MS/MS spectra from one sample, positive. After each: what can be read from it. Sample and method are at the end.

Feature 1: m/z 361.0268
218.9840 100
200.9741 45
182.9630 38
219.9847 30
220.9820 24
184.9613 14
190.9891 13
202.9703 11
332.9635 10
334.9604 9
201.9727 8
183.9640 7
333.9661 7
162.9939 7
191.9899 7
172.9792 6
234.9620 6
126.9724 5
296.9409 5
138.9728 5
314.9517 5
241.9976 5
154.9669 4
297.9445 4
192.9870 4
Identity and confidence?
Reads as inorganic or metal-containing ion. Retention time: 29 s.

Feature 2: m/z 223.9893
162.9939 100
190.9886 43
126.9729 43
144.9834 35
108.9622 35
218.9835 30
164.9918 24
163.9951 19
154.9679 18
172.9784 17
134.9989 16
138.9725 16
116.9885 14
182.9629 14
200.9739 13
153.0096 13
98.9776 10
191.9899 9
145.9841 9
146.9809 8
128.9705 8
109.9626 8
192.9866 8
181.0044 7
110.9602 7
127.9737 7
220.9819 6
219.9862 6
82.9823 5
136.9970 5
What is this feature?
Reads as inorganic or metal-containing ion. Retention time: 31 s.

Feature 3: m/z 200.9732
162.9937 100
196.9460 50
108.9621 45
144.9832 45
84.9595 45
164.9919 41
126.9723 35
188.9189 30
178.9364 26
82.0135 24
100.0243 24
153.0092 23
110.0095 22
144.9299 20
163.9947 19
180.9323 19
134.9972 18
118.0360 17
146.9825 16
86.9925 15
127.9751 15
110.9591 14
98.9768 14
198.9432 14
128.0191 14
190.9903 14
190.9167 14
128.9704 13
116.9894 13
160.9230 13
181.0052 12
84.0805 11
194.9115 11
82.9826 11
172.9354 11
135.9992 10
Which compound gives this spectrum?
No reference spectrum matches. No confident formula. Neutral losses: C2H2O3 to 126.9723. Retention time: 32 s.

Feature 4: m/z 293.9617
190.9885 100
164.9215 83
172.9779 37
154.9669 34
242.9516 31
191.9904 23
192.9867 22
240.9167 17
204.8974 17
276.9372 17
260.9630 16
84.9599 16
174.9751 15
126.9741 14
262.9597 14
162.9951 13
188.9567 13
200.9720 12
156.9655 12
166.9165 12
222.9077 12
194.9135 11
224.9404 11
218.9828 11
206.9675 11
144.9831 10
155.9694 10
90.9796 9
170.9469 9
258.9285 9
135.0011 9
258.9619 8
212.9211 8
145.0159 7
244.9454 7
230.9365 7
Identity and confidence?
Reads as inorganic or metal-containing ion. Retention time: 34 s.

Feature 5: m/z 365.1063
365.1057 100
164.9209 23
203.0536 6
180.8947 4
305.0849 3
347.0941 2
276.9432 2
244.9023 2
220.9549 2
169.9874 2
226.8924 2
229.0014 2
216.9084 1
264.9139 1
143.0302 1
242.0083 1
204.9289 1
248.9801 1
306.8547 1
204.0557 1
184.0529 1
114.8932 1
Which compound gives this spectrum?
Likely formula C12H22O11 ([M+Na]+, ion C12H22NaO11+). Retention time: 35 s.

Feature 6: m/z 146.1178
144.1024 100
87.0440 53 C4H7O2+ (loss of C3H9N)
146.1174 32 precursor
84.0447 31 C4H6NO+ (loss of C3H10O)
100.1119 21 C6H14N+ (loss of CH2O2)
84.0818 18 C5H10N+ (loss of C2H6O2)
128.0711 16
114.0549 6
85.0871 4
98.0967 4 C6H12N+ (loss of CH4O2)
Best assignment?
Composition C7H16NO2+; not identified further. Retention time: 37 s.

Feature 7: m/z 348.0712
136.0618 100 C5H6N5+
152.0566 38 C5H6N5O+
137.0644 6
97.0283 5 C5H5O2+
138.0545 5
Best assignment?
[M+H]+ of C10H14N5O7P; probably 3'-AMP, Nc1ncnc2c1ncn2C1OC(CO)C(OP(=O)(O)O)C1O or a near isomer. Likely class: Purine nucleotides. Retention time: 39 s.
Chance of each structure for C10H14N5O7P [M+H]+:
3'-AMP, Nc1ncnc2c1ncn2C1OC(CO)C(OP(=O)(O)O)C1O: 43%
2'-Adenylic acid, Nc1ncnc2c1ncn2C1OC(CO)C(O)C1OP(=O)(O)O: 14%
adenosine 5'-monophosphate, Nc1ncnc2c1ncn2C1OC(COP(=O)(O)O)C(O)C1O: 5%
other: 38%

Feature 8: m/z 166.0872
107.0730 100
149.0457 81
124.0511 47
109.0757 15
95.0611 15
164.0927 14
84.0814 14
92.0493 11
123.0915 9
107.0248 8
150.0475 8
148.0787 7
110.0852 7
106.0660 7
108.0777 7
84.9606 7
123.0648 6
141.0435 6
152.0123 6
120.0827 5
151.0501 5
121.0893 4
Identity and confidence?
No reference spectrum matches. No confident formula. Low-mass fragments fit 106.0660 C7H8N+, 95.0611 C5H7N2+, 92.0493 C6H6N+, 84.0814 C5H10N+. Retention time: 49 s.

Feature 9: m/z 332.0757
136.0618 100 C5H6N5+ protonated adenine
86.0965 16 C5H12N+
190.9626 12
165.0546 11
186.0762 10
172.9529 8
153.0409 8 C5H5N4O2+
182.0820 7
166.0560 7
168.0652 7
84.0453 6 C4H6NO+
81.0332 6 C5H5O+
123.0438 5
188.0889 5
216.1253 5
116.0722 5
162.9666 5
96.0442 5 C5H6NO+
133.0616 5 C4H9N2O3+
208.9783 5
290.1164 4
133.0313 4
132.1023 4
130.0873 4
152.0553 4
Annotation?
Likely Deoxyadenosine monophosphate, Nc1ncnc2c1ncn2C1CC(O)C(COP(=O)(O)O)O1 (C10H14N5O6P, [M+H]+). Retention time: 52 s.
Chance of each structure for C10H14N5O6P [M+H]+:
Deoxyadenosine monophosphate, Nc1ncnc2c1ncn2C1CC(O)C(COP(=O)(O)O)O1: 81%
Nc1ncnc2c1ncn2C1CC(OP(=O)(O)O)C(CO)O1: 5%
Nc1ncc2ncn(C3CC(O)C(COP(=O)(O)O)O3)c2n1: 5%
other: 9%

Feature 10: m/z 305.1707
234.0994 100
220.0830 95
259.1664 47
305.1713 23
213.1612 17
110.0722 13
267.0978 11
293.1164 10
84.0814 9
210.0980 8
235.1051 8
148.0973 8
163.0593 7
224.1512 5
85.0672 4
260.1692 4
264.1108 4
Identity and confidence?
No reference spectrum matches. No confident formula. Low-mass fragments fit 148.0973 C6H14NO3+, 84.0814 C5H10N+. Retention time: 62 s.

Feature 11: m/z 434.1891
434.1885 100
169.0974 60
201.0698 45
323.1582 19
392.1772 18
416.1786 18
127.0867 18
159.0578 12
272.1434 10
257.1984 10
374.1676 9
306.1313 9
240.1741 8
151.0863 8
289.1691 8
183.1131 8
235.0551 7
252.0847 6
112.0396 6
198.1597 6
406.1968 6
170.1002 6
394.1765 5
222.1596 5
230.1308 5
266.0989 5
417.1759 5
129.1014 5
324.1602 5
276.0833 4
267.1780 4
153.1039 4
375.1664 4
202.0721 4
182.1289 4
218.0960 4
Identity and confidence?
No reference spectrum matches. Ranked ion formulas (unconfirmed): C19H29N3NaO7+ (score 0.16, explains 91%); C25H28N3O2S+ (score 0.10, explains 91%). Neutral losses: H2O to 416.1786, C2H2O to 392.1772, C2H4O2 to 374.1676. Low-mass fragments fit 127.0867 C6H11N2O+, 112.0396 C5H6NO2+. Retention time: 68 s.

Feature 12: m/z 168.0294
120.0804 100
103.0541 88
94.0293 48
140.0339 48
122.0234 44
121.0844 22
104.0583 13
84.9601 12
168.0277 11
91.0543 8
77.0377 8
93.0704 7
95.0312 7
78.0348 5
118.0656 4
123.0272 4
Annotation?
Likely formula C7H5NO4 ([M+H]+, ion C7H6NO4+). Much of the strong signal is not assigned to this ion. Retention time: 78 s.

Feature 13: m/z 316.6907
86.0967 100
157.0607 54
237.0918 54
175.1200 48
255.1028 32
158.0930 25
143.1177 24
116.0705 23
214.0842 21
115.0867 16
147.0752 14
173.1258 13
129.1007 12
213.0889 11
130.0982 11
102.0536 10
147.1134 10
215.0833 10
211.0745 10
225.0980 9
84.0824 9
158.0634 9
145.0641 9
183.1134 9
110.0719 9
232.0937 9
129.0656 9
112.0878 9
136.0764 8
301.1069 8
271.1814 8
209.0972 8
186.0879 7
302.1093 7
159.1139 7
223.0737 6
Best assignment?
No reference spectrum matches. No confident formula. Low-mass fragments fit 116.0705 C5H10NO2+, 115.0867 C5H11N2O+, 86.0967 C5H12N+. Retention time: 182 s.

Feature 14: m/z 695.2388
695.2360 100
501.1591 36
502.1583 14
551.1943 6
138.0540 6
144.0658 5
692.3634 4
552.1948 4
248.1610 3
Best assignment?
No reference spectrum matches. Ranked ion formulas (unconfirmed): C23H44N4O18P+ (score 0.29, explains 92%). Low-mass fragments fit 144.0658 C6H10NO3+. Retention time: 184 s.

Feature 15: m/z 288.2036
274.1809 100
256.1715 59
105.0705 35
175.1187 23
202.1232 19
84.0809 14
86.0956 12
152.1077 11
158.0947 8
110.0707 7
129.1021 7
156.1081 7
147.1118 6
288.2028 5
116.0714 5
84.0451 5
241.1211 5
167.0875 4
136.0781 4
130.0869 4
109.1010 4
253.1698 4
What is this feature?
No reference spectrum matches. No confident formula. Low-mass fragments fit 152.1077 C9H14NO+, 110.0707 C5H8N3+, 105.0705 C8H9+, 86.0956 C5H12N+, 84.0809 C5H10N+, 84.0451 C4H6NO+. Retention time: 189 s.

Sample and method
Organism or sample type: Kyphosus
Acquired on: maXis
Preparation in this study: Digesta homogenized in 50% MeOH/H2O (1:20 w/v), extracted at 4 C, dried, reconstituted with sulfadimethoxine internal standard. Kinetex polar C18 column, water/acetonitrile with 0.1% formic acid, Bruker maXis HD qToF, ESI positive, DDA.
Sample metadata: extract: 50% MeOH/H2O; gut section: hindgut; method: polar C18, ESI positive, DDA, maXis HD; material: gut digesta
Study: Fishgut Samples from Kona June 2019
